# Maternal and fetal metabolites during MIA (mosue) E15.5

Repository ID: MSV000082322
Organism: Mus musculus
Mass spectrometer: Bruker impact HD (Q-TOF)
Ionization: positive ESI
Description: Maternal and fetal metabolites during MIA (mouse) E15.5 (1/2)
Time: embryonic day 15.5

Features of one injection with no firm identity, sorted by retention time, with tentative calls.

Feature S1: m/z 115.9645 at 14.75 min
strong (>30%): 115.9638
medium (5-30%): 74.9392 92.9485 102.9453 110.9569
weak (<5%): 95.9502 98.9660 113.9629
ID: Likely inorganic or metal-containing ion.

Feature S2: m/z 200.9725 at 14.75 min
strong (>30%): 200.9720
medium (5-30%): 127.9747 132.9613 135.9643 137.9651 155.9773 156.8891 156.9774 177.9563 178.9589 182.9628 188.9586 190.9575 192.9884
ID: No formula scored well. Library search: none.

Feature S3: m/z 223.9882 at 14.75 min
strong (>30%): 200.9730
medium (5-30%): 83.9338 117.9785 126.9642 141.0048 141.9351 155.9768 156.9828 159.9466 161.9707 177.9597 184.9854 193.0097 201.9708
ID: Likely inorganic or metal-containing ion.

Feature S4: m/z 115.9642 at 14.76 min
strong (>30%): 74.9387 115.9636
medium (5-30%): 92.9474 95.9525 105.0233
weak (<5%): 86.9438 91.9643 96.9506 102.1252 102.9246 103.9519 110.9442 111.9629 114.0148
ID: Likely inorganic or metal-containing ion. This scan alone may not settle the call.

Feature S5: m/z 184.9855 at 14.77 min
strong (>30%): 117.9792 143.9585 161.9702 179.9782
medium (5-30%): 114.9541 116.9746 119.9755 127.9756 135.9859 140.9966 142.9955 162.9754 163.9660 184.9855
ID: Likely inorganic or metal-containing ion.

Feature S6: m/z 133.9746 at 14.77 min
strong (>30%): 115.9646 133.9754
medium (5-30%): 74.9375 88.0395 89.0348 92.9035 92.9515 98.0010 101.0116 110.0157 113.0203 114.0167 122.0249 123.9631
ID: Likely inorganic or metal-containing ion.

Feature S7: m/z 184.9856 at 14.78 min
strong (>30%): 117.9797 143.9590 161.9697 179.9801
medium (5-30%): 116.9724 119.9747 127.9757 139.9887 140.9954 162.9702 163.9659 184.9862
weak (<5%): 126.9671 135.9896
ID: Likely inorganic or metal-containing ion.

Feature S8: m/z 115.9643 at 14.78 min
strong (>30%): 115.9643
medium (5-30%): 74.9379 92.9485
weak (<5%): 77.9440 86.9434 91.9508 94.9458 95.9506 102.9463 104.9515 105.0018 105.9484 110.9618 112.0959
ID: Likely inorganic or metal-containing ion.

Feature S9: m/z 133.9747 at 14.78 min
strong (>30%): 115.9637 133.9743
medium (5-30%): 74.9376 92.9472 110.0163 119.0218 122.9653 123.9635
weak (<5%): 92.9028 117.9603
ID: Likely inorganic or metal-containing ion.

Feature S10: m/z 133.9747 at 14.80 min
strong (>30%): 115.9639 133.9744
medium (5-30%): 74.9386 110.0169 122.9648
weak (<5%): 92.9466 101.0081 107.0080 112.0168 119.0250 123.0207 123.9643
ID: Likely inorganic or metal-containing ion.

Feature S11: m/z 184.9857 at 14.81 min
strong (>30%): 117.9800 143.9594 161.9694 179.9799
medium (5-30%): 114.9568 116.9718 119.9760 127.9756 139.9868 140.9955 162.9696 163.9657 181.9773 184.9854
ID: Likely inorganic or metal-containing ion.

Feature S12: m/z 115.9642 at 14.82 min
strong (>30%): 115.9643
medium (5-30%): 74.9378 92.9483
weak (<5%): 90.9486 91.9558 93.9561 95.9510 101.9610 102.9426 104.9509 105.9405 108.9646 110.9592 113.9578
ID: Likely inorganic or metal-containing ion.

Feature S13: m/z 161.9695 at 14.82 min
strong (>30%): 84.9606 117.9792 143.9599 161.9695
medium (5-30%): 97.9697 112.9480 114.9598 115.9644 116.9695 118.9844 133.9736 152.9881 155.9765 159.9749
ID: Likely inorganic or metal-containing ion. This scan alone may not settle the call.

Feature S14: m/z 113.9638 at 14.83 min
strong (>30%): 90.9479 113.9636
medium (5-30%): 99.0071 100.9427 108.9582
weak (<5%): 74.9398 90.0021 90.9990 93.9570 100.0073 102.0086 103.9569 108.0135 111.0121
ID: Likely inorganic or metal-containing ion.

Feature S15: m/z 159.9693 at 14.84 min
strong (>30%): 97.9692 [C3NOS+] 141.9582 [C4NO3S+] 159.9684 [C4H2NO4S+ precursor]
medium (5-30%): 101.0069 113.9643 [C3NO2S+] 114.9718 [C3HNO2S+•] 115.9808 117.9604 131.9731 132.9727 133.9927 135.9935
weak (<5%): 99.9499 150.9794
ID: Tentative composition C4H2NO4S+.

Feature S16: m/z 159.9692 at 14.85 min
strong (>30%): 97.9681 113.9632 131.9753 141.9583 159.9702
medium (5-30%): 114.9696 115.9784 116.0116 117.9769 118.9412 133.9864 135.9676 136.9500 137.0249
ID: Likely inorganic or metal-containing ion.

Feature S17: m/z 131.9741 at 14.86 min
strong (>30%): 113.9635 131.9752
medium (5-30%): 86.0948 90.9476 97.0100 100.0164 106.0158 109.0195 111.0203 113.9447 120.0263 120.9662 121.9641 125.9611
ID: Likely inorganic or metal-containing ion. This scan alone may not settle the call.

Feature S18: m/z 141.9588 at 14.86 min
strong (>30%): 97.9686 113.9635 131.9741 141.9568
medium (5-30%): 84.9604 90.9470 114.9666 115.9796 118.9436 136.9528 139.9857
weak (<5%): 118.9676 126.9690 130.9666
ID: Likely inorganic or metal-containing ion.

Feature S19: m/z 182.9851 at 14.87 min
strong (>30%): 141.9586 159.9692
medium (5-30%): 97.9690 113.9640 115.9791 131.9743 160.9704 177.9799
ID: Likely inorganic or metal-containing ion.

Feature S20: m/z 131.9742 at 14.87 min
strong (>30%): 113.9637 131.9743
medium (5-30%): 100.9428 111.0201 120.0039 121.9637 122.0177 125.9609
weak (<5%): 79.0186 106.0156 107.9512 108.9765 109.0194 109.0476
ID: Likely inorganic or metal-containing ion.

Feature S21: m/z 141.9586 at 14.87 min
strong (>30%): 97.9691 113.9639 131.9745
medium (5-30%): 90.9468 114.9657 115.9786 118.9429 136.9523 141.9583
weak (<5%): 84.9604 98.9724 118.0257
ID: Likely inorganic or metal-containing ion.

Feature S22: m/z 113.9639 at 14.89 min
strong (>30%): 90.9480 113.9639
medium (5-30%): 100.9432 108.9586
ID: Likely inorganic or metal-containing ion.

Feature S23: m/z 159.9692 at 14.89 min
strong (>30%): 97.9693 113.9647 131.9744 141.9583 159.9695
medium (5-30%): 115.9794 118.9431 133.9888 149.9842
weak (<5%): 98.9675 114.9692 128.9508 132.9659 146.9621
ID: Likely inorganic or metal-containing ion.

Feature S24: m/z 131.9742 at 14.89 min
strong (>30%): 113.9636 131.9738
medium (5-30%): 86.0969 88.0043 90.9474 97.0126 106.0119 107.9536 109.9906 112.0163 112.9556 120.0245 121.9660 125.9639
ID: Likely inorganic or metal-containing ion.

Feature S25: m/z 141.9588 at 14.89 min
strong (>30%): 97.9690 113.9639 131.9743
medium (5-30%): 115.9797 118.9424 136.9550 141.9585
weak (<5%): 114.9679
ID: Likely inorganic or metal-containing ion.

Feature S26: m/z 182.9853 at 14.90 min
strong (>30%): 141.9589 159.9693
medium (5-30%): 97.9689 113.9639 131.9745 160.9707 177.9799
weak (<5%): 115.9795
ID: Likely inorganic or metal-containing ion.

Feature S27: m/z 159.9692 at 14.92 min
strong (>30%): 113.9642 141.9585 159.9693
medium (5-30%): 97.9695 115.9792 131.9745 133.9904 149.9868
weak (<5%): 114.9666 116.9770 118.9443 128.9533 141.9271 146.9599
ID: Likely inorganic or metal-containing ion.

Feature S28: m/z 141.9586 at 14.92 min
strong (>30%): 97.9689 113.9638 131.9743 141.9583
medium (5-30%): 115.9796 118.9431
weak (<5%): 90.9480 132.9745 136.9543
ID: Likely inorganic or metal-containing ion.

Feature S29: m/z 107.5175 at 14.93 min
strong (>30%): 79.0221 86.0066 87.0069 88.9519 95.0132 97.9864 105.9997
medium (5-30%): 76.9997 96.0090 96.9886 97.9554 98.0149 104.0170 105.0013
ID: No formula scored well. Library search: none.
